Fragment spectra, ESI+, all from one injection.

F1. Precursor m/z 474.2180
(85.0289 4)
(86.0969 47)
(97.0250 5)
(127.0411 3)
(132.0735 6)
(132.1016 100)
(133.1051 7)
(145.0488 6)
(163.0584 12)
Best ion formula, uncertain: C18H36NO13+. Another ion of the same compound would help confirm this. Confidence 0.73. RT 22 s.
Assigned peaks: m/z 145.0488 C6H9O4+; m/z 132.1016 C6H14NO2+; m/z 86.0969 C5H12N+

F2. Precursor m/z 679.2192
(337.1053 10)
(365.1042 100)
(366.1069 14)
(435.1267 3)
Tentative formulas, best first: C27H39N2O18+, score 0.68. Under C27H39N2O18+: fragment formulas: 365.1042 C9H21N2O13+, 337.1053 C20H17O5+. RT 32 s.

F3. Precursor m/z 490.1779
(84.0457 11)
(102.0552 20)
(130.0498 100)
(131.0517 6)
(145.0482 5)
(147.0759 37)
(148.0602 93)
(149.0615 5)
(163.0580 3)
Reads as magnesium adduct ion (MgC17H30N4O11+). Confidence 0.56. RT 20 s.

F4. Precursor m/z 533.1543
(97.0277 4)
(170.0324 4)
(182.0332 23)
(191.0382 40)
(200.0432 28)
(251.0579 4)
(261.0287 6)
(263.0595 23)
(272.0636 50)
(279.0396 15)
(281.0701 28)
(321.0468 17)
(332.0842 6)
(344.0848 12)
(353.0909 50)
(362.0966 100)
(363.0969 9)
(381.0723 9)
Neutral losses: C6H12O6 to 353.0909. Tentative formulas, best first: C20H29N4O11S+, score 0.15. RT 22 s.

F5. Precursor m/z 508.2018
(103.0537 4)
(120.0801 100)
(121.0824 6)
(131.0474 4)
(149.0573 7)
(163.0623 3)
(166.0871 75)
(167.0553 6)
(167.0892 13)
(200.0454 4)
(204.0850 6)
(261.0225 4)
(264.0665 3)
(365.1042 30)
By mass alone: 166.0871 C9H12NO2+, 120.0801 C8H10N+. Possible markers: 120.0801 (phenylalanine immonium). RT 29 s.

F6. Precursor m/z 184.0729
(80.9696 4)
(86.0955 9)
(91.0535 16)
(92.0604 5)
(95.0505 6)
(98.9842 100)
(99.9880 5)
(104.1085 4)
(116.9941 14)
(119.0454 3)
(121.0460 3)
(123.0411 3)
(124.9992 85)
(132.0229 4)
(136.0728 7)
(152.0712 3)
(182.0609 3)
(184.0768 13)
Ion formula C5H15NO4P+; adduct and structure open. A better scan would help confirm this. Confidence 0.97. RT 21 s.
Assigned peaks: m/z 124.9992 C2H6O4P+; m/z 98.9842 H4O4P+; m/z 86.0955 C5H12N+

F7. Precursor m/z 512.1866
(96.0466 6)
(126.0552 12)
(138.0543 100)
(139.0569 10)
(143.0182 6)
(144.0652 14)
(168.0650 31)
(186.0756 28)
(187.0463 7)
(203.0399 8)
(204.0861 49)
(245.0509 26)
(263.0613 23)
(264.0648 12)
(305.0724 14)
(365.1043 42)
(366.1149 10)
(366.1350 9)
By mass alone: 144.0652 C6H10NO3+, 126.0552 C6H8NO2+. RT 13 s.

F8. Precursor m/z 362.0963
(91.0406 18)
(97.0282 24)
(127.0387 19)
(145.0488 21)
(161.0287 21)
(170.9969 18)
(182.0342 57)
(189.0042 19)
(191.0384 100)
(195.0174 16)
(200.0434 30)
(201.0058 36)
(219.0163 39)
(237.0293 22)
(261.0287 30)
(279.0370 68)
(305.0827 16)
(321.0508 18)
Neutral losses: C6H10O5 to 200.0434, C6H12O6 to 182.0342. RT 22 s.

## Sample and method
Organism or sample type: Homo sapiens
MS platform: maXis
Sample: extract: methanol-water (4:1); material: breast milk; method: positive ESI, C18 RP-UPLC, maXis Impact, 5 uL injection; clinical group: healthy
Tags: breast milk, GNPS, SEED CMI
